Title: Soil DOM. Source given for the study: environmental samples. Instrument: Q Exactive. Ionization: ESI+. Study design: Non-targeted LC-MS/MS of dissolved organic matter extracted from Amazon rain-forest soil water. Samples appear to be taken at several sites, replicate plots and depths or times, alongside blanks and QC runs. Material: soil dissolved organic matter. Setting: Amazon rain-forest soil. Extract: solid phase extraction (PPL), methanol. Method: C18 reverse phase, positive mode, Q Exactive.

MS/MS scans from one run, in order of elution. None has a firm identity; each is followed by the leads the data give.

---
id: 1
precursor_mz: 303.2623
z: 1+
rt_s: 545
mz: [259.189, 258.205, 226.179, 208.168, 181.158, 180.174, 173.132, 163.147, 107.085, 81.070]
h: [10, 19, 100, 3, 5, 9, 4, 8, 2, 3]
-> Ion formula probably C16H35N2O3+.
Annotated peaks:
  m/z 163.147 C12H19+
  m/z 226.179 C13H24NO2+ (loss of C3H11NO)
  m/z 258.205 C14H28NO3+ (loss of C2H7N)

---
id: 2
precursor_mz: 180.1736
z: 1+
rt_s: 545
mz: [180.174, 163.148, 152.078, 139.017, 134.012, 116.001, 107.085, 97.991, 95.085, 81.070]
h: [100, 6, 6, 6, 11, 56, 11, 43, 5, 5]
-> The ion is C12H22N+. This scan alone may not settle the call.

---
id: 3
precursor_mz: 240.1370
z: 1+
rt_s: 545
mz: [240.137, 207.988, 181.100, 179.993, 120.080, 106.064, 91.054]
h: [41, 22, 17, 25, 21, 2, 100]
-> Tentatively N,N-dibenzylacetamide, CC(=O)N(Cc1ccccc1)Cc1ccccc1 (C16H17NO, [M+H]+).
Structure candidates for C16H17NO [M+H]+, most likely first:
  N,N-dibenzylacetamide, CC(=O)N(Cc1ccccc1)Cc1ccccc1, p=0.57
  not listed, p=0.43
Annotated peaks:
  m/z 91.054 C7H7+
  m/z 120.080 C8H10N+
  m/z 181.100 C14H13+ (loss of C2H5NO)
  m/z 240.137 C16H18NO+ precursor

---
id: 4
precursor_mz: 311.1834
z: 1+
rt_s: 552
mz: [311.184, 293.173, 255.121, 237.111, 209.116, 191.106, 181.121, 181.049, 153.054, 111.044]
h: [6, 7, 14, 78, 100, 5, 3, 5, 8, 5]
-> Ion formula probably C17H27O5+.
Annotated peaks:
  m/z 111.044 C6H7O2+
  m/z 153.054 C8H9O3+
  m/z 181.049 C9H9O4+
  m/z 191.106 C12H15O2+
  m/z 209.116 C12H17O3+
  m/z 237.111 C13H17O4+ (loss of C4H10O)
  m/z 255.121 C13H19O5+ (loss of C4H8)
  m/z 293.173 C17H25O4+ (loss of H2O)
  m/z 311.184 C17H27O5+ precursor

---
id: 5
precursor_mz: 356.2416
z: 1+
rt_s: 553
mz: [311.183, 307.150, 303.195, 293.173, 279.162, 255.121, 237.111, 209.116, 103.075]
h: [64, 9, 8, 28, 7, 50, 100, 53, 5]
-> C19H34NO5+; most likely C19H30O5 as [M+NH4]+. No structure assigned.
Annotated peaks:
  m/z 103.075 C5H11O2+
  m/z 209.116 C12H17O3+
  m/z 255.121 C13H19O5+
  m/z 293.173 C17H25O4+ (loss of C2H9NO)
  m/z 303.195 C19H27O3+ (loss of 2 H2O + NH3)
  m/z 311.183 C17H27O5+ (loss of C2H7N)

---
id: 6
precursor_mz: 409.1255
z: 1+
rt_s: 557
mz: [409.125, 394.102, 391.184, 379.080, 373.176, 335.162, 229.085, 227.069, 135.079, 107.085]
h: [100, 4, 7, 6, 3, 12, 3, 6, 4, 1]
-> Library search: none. No formula scored well. By mass alone: 107.085 C8H11+.

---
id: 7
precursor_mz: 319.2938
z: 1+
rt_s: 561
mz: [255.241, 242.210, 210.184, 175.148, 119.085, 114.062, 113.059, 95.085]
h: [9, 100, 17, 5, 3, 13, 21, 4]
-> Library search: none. Formula candidates: C17H39N2O3+ 0.11. By mass alone: 113.059 C6H9O2+.

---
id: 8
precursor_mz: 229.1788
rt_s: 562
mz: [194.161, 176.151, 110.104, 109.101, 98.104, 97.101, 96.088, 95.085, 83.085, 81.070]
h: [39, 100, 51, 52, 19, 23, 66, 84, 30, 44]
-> C13H25O3+; most likely C13H24O3 as [M+H]+. No structure assigned. Much of the strong signal is not assigned to this ion.

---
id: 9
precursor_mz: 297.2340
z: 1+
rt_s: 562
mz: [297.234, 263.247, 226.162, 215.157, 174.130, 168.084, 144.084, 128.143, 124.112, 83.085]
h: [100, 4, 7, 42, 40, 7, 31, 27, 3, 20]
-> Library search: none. Formula candidates: C17H33N2S+ 0.48. By mass alone: 128.143 C8H18N+, 124.112 C8H14N+, 83.085 C6H11+.

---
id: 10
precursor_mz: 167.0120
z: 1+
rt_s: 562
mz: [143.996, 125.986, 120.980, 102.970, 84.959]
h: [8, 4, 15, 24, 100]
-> Reads as inorganic or metal-containing ion.

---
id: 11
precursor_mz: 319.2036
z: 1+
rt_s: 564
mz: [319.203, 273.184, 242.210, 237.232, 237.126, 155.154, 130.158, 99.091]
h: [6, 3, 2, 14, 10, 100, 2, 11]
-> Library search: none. Formula candidates: C15H31N2O3S+ 0.53. Top candidate: [M+H]+ of C15H30N2O3S. If C15H31N2O3S+: fragment formulas: 237.232 C15H29N2+, 237.126 C9H21N2O3S+, 155.154 C9H19N2+, 99.091 C5H11N2+.

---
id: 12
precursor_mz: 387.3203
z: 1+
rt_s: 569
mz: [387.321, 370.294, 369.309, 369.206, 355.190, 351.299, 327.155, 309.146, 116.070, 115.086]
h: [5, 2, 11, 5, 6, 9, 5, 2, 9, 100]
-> Tentatively 3-hydroxyhexadecanoyl ornithine, CCCCCCCCCCCCCC(O)CC(=O)NC(CCCN)C(=O)O or a related isomer (C21H42N2O4, [M+H]+).
Structure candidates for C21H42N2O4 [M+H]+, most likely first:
  3-hydroxyhexadecanoyl ornithine, CCCCCCCCCCCCCC(O)CC(=O)NC(CCCN)C(=O)O, p=0.61
  not listed, p=0.39
Annotated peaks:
  m/z 115.086 C5H11N2O+
  m/z 116.070 C5H10NO2+
  m/z 351.299 C21H39N2O2+ (loss of 2 H2O)
  m/z 369.309 C21H41N2O3+ (loss of H2O)
  m/z 387.321 C21H43N2O4+ precursor

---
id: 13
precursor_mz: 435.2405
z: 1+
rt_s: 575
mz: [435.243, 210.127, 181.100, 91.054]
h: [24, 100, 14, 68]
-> C30H31N2O+; most likely C30H30N2O as [M+H]+. No structure assigned.
Structure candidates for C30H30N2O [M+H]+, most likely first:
  N,N-dibenzyl-2-(dibenzylamino)acetamide, O=C(CN(Cc1ccccc1)Cc1ccccc1)N(Cc1ccccc1)Cc1ccccc1, p=0.10
  not listed, p=0.90
Annotated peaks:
  m/z 91.054 C7H7+
  m/z 181.100 C14H13+
  m/z 210.127 C15H16N+
  m/z 435.243 C30H31N2O+ precursor

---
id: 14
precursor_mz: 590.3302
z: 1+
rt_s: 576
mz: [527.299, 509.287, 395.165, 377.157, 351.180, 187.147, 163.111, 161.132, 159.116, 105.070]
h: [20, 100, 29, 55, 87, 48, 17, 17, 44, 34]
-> C32H48NO9+; most likely C32H44O9 as [M+NH4]+. No structure assigned.
Annotated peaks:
  m/z 105.070 C8H9+
  m/z 159.116 C12H15+
  m/z 161.132 C12H17+
  m/z 163.111 C11H15O+
  m/z 187.147 C14H19+
  m/z 351.180 C19H27O6+
  m/z 377.157 C20H25O7+
  m/z 509.287 C31H41O6+ (loss of CH7NO3)
  m/z 527.299 C31H43O7+ (loss of CH5NO2)

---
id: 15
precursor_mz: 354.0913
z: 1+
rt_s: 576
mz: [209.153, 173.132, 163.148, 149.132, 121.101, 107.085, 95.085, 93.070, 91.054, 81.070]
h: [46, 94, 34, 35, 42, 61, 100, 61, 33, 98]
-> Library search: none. Formula candidates: C17H21ClNO3S+ 0.15. By mass alone: 149.132 C11H17+, 121.101 C9H13+, 107.085 C8H11+, 95.085 C7H11+, 93.070 C7H9+, 91.054 C7H7+, 81.070 C6H9+.

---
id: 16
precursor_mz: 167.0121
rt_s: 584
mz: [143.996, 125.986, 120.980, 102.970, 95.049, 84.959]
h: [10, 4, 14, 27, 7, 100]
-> Reads as inorganic or metal-containing ion.

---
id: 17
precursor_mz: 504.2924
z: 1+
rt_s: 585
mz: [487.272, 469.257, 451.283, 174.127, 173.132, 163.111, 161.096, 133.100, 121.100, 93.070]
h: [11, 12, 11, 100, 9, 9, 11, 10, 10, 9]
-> Ion formula probably C28H42NO7+. This scan alone may not settle the call.
Annotated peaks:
  m/z 93.070 C7H9+
  m/z 121.100 C9H13+
  m/z 133.100 C10H13+
  m/z 161.096 C11H13O+
  m/z 163.111 C11H15O+
  m/z 173.132 C13H17+
  m/z 174.127 C12H16N+
  m/z 469.257 C28H37O6+ (loss of H2O + NH3)

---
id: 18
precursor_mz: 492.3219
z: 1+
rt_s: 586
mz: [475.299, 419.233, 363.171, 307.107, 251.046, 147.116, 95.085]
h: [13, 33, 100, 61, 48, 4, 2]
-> Tentatively bis(2,4-ditert-butylphenyl) hydrogen phosphate, CC(C)(C)c1ccc(OP(=O)(O)Oc2ccc(C(C)(C)C)cc2C(C)(C)C)c(C(C)(C)C)c1 (C28H43O4P, [M+NH4]+). Likely class: Organic phosphoric acids and derivatives.
Structure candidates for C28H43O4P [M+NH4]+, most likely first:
  bis(2,4-ditert-butylphenyl) hydrogen phosphate, CC(C)(C)c1ccc(OP(=O)(O)Oc2ccc(C(C)(C)C)cc2C(C)(C)C)c(C(C)(C)C)c1, p=0.62
  bis(2,6-ditert-butylphenyl) hydrogen phosphate, CC(C)(C)c1cccc(C(C)(C)C)c1OP(=O)(O)Oc1c(C(C)(C)C)cccc1C(C)(C)C, p=0.04
  bis(3,5-ditert-butylphenyl) hydrogen phosphate, CC(C)(C)c1cc(OP(=O)(O)Oc2cc(C(C)(C)C)cc(C(C)(C)C)c2)cc(C(C)(C)C)c1, p=0.03
  not listed, p=0.31
Annotated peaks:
  m/z 147.116 C11H15+
  m/z 251.046 C12H12O4P+
  m/z 307.107 C16H20O4P+
  m/z 363.171 C20H28O4P+
  m/z 419.233 C24H36O4P+ (loss of C4H11N)

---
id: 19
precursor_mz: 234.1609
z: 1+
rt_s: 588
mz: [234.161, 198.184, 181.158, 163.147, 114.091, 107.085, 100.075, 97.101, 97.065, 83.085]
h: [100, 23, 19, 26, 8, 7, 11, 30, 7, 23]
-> Tentatively 12-chlorododecanamide, NC(=O)CCCCCCCCCCCCl or a related isomer (C12H24ClNO, [M+H]+).
Structure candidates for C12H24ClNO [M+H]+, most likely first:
  12-chlorododecanamide, NC(=O)CCCCCCCCCCCCl, p=0.66
  not listed, p=0.34
Annotated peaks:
  m/z 83.085 C6H11+
  m/z 97.065 C6H9O+
  m/z 97.101 C7H13+
  m/z 100.075 C5H10NO+
  m/z 107.085 C8H11+
  m/z 114.091 C6H12NO+
  m/z 198.184 C12H24NO+ (loss of HCl)
  m/z 234.161 C12H25ClNO+ precursor

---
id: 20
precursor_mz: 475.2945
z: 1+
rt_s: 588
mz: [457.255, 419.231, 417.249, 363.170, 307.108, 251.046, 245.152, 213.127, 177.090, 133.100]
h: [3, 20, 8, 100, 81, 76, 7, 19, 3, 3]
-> Tentatively bis(2,4-ditert-butylphenyl) hydrogen phosphate, CC(C)(C)c1ccc(OP(=O)(O)Oc2ccc(C(C)(C)C)cc2C(C)(C)C)c(C(C)(C)C)c1 (C28H43O4P, [M+H]+). Likely class: Organic phosphoric acids and derivatives.
Structure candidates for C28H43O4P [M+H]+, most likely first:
  bis(2,4-ditert-butylphenyl) hydrogen phosphate, CC(C)(C)c1ccc(OP(=O)(O)Oc2ccc(C(C)(C)C)cc2C(C)(C)C)c(C(C)(C)C)c1, p=0.57
  not listed, p=0.43
Annotated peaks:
  m/z 213.127 C15H17O+
  m/z 251.046 C12H12O4P+
  m/z 307.108 C16H20O4P+
  m/z 363.170 C20H28O4P+

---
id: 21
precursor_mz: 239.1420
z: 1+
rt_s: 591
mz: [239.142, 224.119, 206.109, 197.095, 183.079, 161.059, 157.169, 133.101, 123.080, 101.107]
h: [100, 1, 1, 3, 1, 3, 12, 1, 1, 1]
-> Ion formula probably C17H19O+. This spectrum alone may not be enough to confirm it.

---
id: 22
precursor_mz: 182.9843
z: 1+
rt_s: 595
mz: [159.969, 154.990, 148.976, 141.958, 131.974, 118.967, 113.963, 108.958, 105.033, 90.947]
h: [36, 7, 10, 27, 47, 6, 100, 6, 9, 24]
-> Probably not a sample metabolite as such: iron adduct ion, FeC5H7N2O2+.

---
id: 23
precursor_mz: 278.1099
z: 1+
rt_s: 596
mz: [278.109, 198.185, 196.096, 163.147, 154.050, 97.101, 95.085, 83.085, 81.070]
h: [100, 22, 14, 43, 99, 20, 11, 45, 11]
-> Ion formula probably C12H25BrNO+. This scan alone may not settle the call.

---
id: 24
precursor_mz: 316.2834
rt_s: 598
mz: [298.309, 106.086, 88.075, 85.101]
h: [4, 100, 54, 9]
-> C18H38NO3+; most likely C18H37NO3 as [M+H]+. No structure assigned.
Structure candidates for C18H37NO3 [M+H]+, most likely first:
  N,N-bis(2-hydroxyethyl)tetradecanamide, CCCCCCCCCCCCCC(=O)N(CCO)CCO, p=0.45
  not listed, p=0.55
Annotated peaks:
  m/z 85.101 C6H13+
  m/z 88.075 C4H10NO+
  m/z 106.086 C4H12NO2+

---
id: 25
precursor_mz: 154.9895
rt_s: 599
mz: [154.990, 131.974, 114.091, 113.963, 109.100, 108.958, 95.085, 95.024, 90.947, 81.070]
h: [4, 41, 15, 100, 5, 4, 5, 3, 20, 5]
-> Probably not a sample metabolite as such: iron adduct ion, FeC4H7N2O+.

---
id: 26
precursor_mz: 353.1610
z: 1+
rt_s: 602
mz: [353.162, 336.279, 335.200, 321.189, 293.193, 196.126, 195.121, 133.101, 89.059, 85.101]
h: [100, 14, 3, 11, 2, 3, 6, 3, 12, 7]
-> The ion is C22H22N2NaO+. Another ion of the same compound would help confirm this.

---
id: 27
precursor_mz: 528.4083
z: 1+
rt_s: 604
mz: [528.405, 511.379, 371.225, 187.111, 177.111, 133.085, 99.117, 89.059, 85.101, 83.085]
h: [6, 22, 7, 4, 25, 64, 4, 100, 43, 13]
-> Tentatively CCCCCCCCCCOCCOCCOCCOCCOCCOCCOCCOCCO or a related isomer (C26H54O9, [M+NH4]+). Likely class: Organooxygen compounds.
Structure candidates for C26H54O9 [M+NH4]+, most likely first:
  CCCCCCCCCCOCCOCCOCCOCCOCCOCCOCCOCCO, p=0.69
  not listed, p=0.31
Annotated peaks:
  m/z 83.085 C6H11+
  m/z 85.101 C6H13+
  m/z 89.059 C4H9O2+
  m/z 99.117 C7H15+
  m/z 133.085 C6H13O3+
  m/z 177.111 C8H17O4+
  m/z 187.111 C13H15O+
  m/z 371.225 C16H35O9+
  m/z 528.405 C26H58NO9+ precursor

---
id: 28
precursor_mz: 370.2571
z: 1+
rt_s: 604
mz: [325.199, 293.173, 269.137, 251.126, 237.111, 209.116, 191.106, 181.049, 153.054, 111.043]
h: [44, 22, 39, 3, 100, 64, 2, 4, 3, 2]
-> Ion formula probably C20H36NO5+.
Annotated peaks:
  m/z 209.116 C12H17O3+
  m/z 269.137 C14H21O5+
  m/z 293.173 C17H25O4+ (loss of C3H11NO)
  m/z 325.199 C18H29O5+ (loss of C2H7N)

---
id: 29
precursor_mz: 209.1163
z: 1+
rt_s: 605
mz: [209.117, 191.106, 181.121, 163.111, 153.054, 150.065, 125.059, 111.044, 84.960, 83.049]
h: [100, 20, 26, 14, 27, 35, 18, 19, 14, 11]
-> The ion is C12H17O3+.
Annotated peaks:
  m/z 83.049 C5H7O+
  m/z 111.044 C6H7O2+ (loss of C6H10O)
  m/z 125.059 C7H9O2+ (loss of C5H8O)
  m/z 153.054 C8H9O3+ (loss of C4H8)
  m/z 163.111 C11H15O+ (loss of CH2O2)
  m/z 181.121 C11H17O2+ (loss of CO)
  m/z 191.106 C12H15O2+ (loss of H2O)
  m/z 209.117 C12H17O3+ precursor

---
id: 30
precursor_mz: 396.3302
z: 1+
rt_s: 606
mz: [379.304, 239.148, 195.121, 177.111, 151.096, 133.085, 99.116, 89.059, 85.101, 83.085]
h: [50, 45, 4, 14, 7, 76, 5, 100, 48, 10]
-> Tentatively 2-[2-[2-[2-(2-decoxyethoxy)ethoxy]ethoxy]ethoxy]ethanol, CCCCCCCCCCOCCOCCOCCOCCOCCO or a related isomer (C20H42O6, [M+NH4]+).
Structure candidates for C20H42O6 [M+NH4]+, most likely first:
  2-[2-[2-[2-(2-decoxyethoxy)ethoxy]ethoxy]ethoxy]ethanol, CCCCCCCCCCOCCOCCOCCOCCOCCO, p=0.51
  CCCCC(C)CCCCOCCOCCOCCOCCOCCO, p=0.06
  CCCCCCC(C)CCOCCOCCOCCOCCOCCO, p=0.05
  CC(C)CCCCCCCOCCOCCOCCOCCOCCO, p=0.04
  CCCCCC(C)CCCOCCOCCOCCOCCOCCO, p=0.04
  not listed, p=0.30
Annotated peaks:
  m/z 83.085 C6H11+
  m/z 85.101 C6H13+
  m/z 89.059 C4H9O2+
  m/z 99.116 C7H15+
  m/z 133.085 C6H13O3+
  m/z 151.096 C6H15O4+
  m/z 177.111 C8H17O4+
  m/z 195.121 C8H19O5+
  m/z 239.148 C10H23O6+
  m/z 379.304 C20H43O6+ (loss of NH3)
